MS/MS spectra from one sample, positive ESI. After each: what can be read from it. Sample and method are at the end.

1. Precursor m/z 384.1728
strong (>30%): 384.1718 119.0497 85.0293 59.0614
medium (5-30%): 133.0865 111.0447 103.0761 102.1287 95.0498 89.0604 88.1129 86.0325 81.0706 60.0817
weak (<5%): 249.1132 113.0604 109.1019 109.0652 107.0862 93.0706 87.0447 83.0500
Low-mass fragments fit 102.1287 C6H16N+, 89.0604 C4H9O2+, 88.1129 C5H14N+, 85.0293 C4H5O2+, 81.0706 C6H9+, 60.0817 C3H10N+, 59.0614 C2H7N2+. Commonly read as 85.0293 (the acylcarnitine marker), though other structures fit. RT 116 s.

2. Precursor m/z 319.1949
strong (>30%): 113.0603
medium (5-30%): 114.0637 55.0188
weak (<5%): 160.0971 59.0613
Low-mass fragments fit 55.0188 C3H3O+. Candidate ion formulas, none certain: C16H31O4S+, score 0.21. RT 126 s.

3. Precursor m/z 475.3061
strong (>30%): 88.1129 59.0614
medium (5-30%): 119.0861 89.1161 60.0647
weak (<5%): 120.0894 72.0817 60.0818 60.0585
Low-mass fragments fit 119.0861 C9H11+, 88.1129 C5H14N+, 59.0614 C2H7N2+. RT 136 s.

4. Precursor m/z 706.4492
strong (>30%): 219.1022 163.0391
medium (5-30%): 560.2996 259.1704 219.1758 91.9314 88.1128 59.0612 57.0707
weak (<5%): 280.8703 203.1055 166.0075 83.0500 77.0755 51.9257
Low-mass fragments fit 88.1128 C5H14N+, 59.0612 C2H7N2+, 57.0707 C4H9+. RT 202 s.

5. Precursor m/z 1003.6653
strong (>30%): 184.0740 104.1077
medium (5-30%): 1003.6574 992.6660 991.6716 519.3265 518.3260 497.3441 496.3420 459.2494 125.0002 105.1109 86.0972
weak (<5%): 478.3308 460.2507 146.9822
Low-mass fragments fit 104.1077 C5H14NO+, 86.0972 C5H12N+. Commonly read as 104.1077 (choline), though other structures fit. RT 231 s.

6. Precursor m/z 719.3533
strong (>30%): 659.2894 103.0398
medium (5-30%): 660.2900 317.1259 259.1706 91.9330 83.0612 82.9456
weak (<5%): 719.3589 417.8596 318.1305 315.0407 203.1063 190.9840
Low-mass fragments fit 103.0398 C4H7O3+, 83.0612 C4H7N2+. RT 251 s.

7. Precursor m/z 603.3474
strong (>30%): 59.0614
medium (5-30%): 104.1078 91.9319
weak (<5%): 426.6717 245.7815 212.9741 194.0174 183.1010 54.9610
Low-mass fragments fit 104.1078 C5H14NO+, 59.0614 C2H7N2+. Commonly read as 104.1078 (choline), though other structures fit. RT 268 s.

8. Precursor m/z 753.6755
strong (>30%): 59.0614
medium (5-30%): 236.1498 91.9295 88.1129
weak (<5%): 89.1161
Low-mass fragments fit 88.1129 C5H14N+, 59.0614 C2H7N2+. Candidate ion formulas, none certain: C45H89N2O6+, score 0.09. RT 827 s.

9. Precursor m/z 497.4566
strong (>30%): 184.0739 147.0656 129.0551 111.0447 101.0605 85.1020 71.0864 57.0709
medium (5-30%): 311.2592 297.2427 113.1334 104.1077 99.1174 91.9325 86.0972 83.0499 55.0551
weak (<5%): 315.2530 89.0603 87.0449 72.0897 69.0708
Low-mass fragments fit 113.1334 C8H17+, 104.1077 C5H14NO+, 99.1174 C7H15+, 86.0972 C5H12N+, 85.1020 C6H13+, 71.0864 C5H11+, 57.0709 C4H9+, 55.0551 C4H7+. Commonly read as 104.1077 (choline), though other structures fit. RT 843 s.

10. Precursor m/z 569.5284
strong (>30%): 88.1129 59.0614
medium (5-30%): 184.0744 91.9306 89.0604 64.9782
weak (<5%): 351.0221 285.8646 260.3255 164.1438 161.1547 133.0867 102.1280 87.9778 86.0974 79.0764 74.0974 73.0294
Tentative composition C34H69N2O4+. Another ion of the same compound would help confirm this. Confidence 0.54. RT 1035 s.
Fragment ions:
59.0614 = C2H7N2+
88.1129 = C5H14N+

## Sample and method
Source: Homo sapiens
Instrument: Q-Exactive
Preparation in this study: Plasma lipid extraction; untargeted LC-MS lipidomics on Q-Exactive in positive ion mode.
Method: positive mode LC-MS, Q-Exactive
Material: plasma
Clinical group: normal control
Dataset: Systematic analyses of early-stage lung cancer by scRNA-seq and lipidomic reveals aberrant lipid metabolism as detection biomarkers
